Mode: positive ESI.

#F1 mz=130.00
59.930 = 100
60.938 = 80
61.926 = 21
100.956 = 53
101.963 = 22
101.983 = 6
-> Likely inorganic or metal-containing ion. Estimated probability 0.80. RT 908 s.

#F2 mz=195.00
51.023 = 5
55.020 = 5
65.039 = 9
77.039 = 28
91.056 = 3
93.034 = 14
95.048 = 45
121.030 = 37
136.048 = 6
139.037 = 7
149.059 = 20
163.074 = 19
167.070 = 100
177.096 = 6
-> Not annotated. RT 909 s.

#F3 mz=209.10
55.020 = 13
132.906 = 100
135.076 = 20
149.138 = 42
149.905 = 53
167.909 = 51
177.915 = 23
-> Likely inorganic or metal-containing ion. This scan alone may not settle the call. Estimated probability 0.78. RT 909 s.

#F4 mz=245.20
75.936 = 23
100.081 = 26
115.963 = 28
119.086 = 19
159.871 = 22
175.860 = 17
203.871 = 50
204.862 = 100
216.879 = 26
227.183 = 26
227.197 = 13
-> Likely inorganic or metal-containing ion. This scan alone may not settle the call. Estimated probability 0.78. RT 909 s.

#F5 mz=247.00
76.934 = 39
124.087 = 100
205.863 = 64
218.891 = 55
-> Likely inorganic or metal-containing ion. This scan alone may not settle the call. Estimated probability 0.78. RT 909 s.

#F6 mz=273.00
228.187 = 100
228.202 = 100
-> Likely inorganic or metal-containing ion. This scan alone may not settle the call. Estimated probability 0.78. RT 909 s.

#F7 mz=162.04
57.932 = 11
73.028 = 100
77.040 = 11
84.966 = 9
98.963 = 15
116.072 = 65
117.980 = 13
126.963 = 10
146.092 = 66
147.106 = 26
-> No annotation. RT 909 s.

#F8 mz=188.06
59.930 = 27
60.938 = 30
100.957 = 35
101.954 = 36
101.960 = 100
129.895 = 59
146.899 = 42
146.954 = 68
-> Likely inorganic or metal-containing ion. Estimated probability 0.80. RT 909 s.

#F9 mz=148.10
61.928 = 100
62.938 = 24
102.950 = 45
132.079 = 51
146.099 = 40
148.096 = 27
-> Likely inorganic or metal-containing ion. This scan alone may not settle the call. Estimated probability 0.78. RT 910 s.

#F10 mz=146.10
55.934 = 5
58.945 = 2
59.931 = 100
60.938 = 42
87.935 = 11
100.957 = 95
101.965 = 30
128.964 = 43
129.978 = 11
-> Likely inorganic or metal-containing ion. Estimated probability 0.80. RT 910 s.

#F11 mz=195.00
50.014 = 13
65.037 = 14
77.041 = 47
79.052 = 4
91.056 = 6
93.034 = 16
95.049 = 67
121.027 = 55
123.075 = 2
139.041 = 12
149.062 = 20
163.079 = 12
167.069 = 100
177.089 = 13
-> No confident match or formula. RT 911 s.

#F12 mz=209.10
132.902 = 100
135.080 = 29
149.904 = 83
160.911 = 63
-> Likely inorganic or metal-containing ion. This scan alone may not settle the call. Estimated probability 0.78. RT 911 s.

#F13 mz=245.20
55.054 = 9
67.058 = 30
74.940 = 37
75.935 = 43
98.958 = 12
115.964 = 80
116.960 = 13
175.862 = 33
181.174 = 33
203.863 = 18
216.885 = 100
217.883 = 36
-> Likely inorganic or metal-containing ion. This scan alone may not settle the call. Estimated probability 0.78. RT 911 s.

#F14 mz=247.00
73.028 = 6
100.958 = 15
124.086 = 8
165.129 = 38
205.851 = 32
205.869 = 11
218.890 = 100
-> Likely inorganic or metal-containing ion. This scan alone may not settle the call. Estimated probability 0.78. RT 911 s.

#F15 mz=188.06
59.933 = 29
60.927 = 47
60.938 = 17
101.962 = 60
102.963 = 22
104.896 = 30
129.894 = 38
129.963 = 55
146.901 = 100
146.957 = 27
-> Likely inorganic or metal-containing ion. Estimated probability 0.80. RT 912 s.

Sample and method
Instrument: ABI Sciex 5600 TripleTOF
Study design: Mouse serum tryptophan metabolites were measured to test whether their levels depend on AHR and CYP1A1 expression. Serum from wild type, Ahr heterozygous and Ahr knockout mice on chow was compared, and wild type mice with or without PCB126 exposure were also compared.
Run type: standard
Sample: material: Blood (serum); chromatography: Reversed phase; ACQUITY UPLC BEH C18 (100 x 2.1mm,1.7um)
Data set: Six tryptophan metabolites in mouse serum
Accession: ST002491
